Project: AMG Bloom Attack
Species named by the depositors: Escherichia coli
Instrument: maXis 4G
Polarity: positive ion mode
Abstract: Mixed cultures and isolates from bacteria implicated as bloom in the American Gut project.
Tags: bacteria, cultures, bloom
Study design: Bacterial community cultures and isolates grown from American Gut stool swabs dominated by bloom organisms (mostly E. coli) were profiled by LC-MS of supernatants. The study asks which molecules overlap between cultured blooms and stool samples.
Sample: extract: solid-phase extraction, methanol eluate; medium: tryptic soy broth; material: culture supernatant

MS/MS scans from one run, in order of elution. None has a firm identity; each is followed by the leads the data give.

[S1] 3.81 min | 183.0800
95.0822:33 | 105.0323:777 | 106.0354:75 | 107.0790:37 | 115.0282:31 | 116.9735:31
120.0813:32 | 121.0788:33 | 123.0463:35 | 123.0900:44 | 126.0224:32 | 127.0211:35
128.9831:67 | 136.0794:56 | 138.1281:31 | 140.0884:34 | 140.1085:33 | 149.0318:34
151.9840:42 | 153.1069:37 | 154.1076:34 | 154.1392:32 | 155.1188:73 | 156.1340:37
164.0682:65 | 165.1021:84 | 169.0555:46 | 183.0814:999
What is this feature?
Ranked ion formulas (unconfirmed): C13H11O+, score 0.44. Neutral losses: C6H6 to 105.0323.

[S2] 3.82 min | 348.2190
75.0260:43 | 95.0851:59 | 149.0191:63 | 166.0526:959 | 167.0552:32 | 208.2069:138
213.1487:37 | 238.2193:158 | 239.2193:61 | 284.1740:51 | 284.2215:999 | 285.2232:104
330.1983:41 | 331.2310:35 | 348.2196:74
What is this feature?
Ion C17H34NO4S+, likely [M+H]+ of C17H33NO4S; structure open. A better scan would help confirm this. (p = 0.82).
Peak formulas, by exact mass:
  348.2196 C17H34NO4S+ (precursor)
  284.2215 C16H30NO3+ (CH4OS lost)
  166.0526 C5H12NO3S+
  95.0851 C7H11+
  75.0260 C3H7S+

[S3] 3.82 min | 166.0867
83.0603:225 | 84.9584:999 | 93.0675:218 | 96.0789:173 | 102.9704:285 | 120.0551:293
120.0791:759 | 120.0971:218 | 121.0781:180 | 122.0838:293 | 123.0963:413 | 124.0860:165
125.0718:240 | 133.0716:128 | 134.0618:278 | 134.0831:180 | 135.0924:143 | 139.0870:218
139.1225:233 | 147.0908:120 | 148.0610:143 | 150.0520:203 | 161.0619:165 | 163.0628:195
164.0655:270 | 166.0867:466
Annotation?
Composition C9H12NO2+; not identified further.

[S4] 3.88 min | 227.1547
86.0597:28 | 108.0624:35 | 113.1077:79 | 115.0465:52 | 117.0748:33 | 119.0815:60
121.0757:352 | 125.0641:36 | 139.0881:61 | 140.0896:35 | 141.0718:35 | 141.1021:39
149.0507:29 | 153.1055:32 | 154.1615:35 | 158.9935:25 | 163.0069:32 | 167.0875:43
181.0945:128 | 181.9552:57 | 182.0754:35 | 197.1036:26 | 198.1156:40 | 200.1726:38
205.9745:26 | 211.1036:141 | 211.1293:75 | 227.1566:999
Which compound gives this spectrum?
By mass alone: 121.0757 C7H9N2+.

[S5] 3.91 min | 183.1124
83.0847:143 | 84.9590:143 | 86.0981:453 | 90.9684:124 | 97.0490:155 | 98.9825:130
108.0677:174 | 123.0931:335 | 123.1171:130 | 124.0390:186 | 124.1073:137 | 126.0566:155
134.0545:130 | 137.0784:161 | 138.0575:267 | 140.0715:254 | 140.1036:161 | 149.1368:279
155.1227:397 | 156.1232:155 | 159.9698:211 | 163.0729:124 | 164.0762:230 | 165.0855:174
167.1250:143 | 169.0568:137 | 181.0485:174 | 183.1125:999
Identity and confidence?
Ion formula probably C9H15N2O2+. A better scan would help confirm this.

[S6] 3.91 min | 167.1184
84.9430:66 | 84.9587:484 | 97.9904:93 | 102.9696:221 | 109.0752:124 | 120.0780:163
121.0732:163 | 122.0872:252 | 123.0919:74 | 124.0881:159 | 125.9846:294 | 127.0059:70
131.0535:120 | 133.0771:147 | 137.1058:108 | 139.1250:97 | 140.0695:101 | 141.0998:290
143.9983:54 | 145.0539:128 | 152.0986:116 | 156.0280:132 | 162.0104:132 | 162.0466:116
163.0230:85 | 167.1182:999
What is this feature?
Ion formula probably C9H15N2O+. A better scan would help confirm this. Much of the strong signal is not assigned to this ion.

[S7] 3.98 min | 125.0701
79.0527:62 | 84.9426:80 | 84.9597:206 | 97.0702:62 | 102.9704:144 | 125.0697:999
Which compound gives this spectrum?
Ion formula probably C6H9N2O+. A better scan would help confirm this.

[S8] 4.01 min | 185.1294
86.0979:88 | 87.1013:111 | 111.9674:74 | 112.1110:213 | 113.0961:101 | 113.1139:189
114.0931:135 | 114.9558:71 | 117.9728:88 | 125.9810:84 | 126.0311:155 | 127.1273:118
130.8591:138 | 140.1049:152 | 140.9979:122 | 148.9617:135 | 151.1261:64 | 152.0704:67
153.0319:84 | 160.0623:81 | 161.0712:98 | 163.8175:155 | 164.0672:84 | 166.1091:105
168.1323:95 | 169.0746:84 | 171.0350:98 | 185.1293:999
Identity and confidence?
Ion formula probably C9H17N2O2+. A better scan would help confirm this.

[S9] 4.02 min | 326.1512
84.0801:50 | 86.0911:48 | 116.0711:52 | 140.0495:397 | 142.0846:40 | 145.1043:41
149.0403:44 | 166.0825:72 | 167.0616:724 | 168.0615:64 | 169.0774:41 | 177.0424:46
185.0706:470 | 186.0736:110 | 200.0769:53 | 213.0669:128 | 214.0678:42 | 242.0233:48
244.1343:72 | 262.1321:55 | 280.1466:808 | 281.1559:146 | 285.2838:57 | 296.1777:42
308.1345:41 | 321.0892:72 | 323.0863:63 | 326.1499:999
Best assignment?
Composition C18H20N3O3+; not identified further. A better scan would help confirm this.

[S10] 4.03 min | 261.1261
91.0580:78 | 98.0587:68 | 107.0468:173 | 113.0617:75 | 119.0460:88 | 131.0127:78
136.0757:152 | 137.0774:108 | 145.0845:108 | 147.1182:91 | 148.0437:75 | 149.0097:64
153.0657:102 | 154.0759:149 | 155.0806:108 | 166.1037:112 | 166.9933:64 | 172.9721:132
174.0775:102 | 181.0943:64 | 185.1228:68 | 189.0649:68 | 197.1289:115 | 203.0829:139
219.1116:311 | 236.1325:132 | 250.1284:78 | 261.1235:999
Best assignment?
Unassigned.

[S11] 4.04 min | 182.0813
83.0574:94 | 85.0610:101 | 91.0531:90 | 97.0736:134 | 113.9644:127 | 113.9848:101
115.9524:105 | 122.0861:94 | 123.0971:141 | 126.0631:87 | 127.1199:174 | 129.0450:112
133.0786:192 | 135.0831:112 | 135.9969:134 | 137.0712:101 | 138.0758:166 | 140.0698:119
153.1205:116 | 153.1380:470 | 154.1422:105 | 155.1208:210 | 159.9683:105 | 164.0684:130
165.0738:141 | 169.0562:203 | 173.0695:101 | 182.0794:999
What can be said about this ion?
Ion C9H12NO3+, likely [M+H]+ of C9H11NO3; structure open. Much of the strong signal is not assigned to this ion.

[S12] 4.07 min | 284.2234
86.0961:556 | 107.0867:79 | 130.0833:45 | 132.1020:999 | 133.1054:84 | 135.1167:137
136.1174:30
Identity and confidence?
Ion C16H30NO3+, likely [M+H]+ of C16H29NO3; structure open. Likely class: Carboxylic acids and derivatives. A better scan would help confirm this. (p = 0.81).
Peak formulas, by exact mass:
  135.1167 C10H15+
  132.1020 C6H14NO2+
  86.0961 C5H12N+

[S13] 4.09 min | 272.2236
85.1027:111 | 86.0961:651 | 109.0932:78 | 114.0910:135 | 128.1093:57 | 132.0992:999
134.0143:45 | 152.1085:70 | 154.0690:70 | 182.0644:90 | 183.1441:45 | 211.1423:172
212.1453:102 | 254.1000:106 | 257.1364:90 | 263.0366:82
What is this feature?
Ion C15H30NO3+, likely [M+H]+ of C15H29NO3; structure open. Much of the strong signal is not assigned to this ion.

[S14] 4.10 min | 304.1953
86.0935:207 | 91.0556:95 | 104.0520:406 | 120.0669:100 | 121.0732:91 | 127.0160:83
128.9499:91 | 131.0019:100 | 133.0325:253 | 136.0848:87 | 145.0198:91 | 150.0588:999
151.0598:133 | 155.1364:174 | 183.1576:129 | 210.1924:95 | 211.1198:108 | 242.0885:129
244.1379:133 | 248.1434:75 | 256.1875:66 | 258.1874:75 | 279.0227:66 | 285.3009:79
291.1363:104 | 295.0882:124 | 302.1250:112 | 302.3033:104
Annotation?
[M+H]+ of C15H29NO3S; probably 2-(decanoylamino)-4-methylsulfanylbutanoic acid, CCCCCCCCCC(=O)NC(CCSC)C(=O)O or a near isomer.

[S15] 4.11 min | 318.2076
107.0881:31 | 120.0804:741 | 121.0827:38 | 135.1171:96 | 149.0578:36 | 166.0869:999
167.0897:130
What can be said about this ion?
Composition C19H28NO3+; not identified further.

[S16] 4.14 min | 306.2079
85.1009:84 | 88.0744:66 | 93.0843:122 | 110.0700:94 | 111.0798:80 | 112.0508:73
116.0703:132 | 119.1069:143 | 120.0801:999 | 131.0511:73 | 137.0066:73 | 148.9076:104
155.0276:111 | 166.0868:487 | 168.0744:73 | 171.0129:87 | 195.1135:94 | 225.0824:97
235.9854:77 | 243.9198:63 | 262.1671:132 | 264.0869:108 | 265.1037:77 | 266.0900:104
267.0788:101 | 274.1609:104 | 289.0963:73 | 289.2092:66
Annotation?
Tentatively Phe-C9:0, CCCCCCCCC(=O)NC(Cc1ccccc1)C(=O)O or a related isomer (C18H27NO3, [M+H]+). Likely class: Carboxylic acids and derivatives. (p = 0.58).
Possible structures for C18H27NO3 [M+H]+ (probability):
  0.18 N-(7-methyl)octanoyl phenylalanine, CC(C)CCCCCC(=O)NC(Cc1ccccc1)C(=O)O
  0.18 Phe-C9:0, CCCCCCCCC(=O)NC(Cc1ccccc1)C(=O)O
  0.64 other
Peak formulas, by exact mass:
  166.0868 C9H12NO2+
  120.0801 C8H10N+
  119.1069 C6H15O2+
  116.0703 C5H10NO2+
  111.0798 C7H11O+
  88.0744 C4H10NO+
  85.1009 C6H13+

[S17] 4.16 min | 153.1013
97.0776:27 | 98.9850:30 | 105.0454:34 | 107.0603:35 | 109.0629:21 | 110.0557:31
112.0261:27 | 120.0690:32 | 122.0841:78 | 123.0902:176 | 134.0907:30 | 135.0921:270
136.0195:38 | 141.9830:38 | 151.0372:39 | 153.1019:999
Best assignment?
Ion C8H13N2O+, likely [M+H]+ of C8H12N2O; structure open. A better scan would help confirm this. (p = 0.74).
Peak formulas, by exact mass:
  153.1019 C8H13N2O+ (precursor)
  135.0921 C8H11N2+ (H2O lost)
  123.0902 C7H11N2+ (CH2O lost)
  122.0841 C7H10N2+•
  107.0603 C6H7N2+ (C2H6O lost)
  105.0454 C6H5N2+ (C2H8O lost)

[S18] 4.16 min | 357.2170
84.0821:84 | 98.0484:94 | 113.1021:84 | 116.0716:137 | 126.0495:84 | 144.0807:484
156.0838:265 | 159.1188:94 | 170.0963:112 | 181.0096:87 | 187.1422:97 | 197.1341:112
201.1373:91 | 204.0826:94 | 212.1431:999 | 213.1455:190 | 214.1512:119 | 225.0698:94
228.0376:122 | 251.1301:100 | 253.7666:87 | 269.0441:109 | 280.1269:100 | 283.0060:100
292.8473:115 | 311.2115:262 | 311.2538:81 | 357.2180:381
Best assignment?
Ion C21H29N2O3+, likely [M+H]+ of C21H28N2O3; structure open. (p = 0.83).
Peak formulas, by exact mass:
  357.2180 C21H29N2O3+ (precursor)
  311.2115 C20H27N2O+ (CH2O2 lost)
  251.1301 C17H17NO+•
  212.1431 C15H18N+
  201.1373 C13H17N2+
  170.0963 C12H12N+
  144.0807 C10H10N+

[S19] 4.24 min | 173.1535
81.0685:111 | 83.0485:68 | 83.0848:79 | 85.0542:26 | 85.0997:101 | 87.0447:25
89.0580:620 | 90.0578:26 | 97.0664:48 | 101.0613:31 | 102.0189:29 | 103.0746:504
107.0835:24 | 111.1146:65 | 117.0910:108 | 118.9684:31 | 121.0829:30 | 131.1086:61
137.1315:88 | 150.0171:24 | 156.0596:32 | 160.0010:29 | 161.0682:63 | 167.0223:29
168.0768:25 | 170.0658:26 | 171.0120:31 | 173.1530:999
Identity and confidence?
Composition C10H21O2+; not identified further. Likely class: Fatty Acyls. A better scan would help confirm this. (p = 0.98).
Peak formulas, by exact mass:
  173.1530 C10H21O2+ (precursor)
  137.1315 C10H17+ (2 H2O lost)
  117.0910 C6H13O2+ (C4H8 lost)
  103.0746 C5H11O2+ (C5H10 lost)
  87.0447 C4H7O2+ (C6H14 lost)
  83.0848 C6H11+ (C4H10O2 lost)
  83.0485 C5H7O+ (C5H14O lost)
  81.0685 C6H9+ (C4H12O2 lost)
